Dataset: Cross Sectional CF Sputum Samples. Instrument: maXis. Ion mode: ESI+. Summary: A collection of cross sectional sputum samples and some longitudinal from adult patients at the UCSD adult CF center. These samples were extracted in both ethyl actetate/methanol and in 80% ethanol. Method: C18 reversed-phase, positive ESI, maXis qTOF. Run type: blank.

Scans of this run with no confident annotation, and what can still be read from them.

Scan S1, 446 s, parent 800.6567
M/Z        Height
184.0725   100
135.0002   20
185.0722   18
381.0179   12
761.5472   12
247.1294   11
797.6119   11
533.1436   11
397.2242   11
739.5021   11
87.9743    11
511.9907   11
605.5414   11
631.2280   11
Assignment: Tentative composition C46H91NO7P+. This scan alone may not settle the call.

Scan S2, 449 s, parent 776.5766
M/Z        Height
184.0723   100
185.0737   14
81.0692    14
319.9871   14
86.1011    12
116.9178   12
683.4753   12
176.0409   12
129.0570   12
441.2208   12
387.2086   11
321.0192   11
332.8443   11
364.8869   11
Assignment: Tentative composition C42H83NO9P+.

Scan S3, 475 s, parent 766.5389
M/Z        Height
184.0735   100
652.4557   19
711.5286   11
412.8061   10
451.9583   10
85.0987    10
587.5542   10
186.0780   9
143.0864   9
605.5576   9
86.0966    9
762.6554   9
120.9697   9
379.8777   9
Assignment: Tentative composition C43H77NO8P+. Confidence 0.74.
Peaks:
- m/z 86.0966 C5H12N+
- m/z 143.0864 C11H11+
- m/z 711.5286 C41H76O7P+ (C2HNO lost)

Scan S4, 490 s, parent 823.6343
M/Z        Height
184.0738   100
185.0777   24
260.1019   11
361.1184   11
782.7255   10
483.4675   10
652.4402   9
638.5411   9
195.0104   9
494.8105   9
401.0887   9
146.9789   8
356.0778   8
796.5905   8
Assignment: Tentatively the lipid SM 42:5;O3 (C47H87N2O7P, [M+H]+). Confidence 0.57.

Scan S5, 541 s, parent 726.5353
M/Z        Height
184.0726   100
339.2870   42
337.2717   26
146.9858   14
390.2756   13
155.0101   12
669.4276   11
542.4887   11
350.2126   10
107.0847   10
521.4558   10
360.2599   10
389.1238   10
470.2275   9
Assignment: Ranked ion formulas (unconfirmed): C39H78NNaO7P+, score 0.12.

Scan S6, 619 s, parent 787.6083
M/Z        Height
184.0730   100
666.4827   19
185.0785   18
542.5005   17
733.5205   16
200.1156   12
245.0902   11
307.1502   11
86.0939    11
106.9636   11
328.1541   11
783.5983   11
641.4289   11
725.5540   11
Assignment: Tentatively the lipid SM 42:6;O2 (C47H85N2O6P, [M+H-H2O]+).

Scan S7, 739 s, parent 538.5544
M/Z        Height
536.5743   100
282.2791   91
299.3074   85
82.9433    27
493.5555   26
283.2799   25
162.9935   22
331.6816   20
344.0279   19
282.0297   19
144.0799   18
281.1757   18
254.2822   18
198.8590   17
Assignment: No confident match or formula.
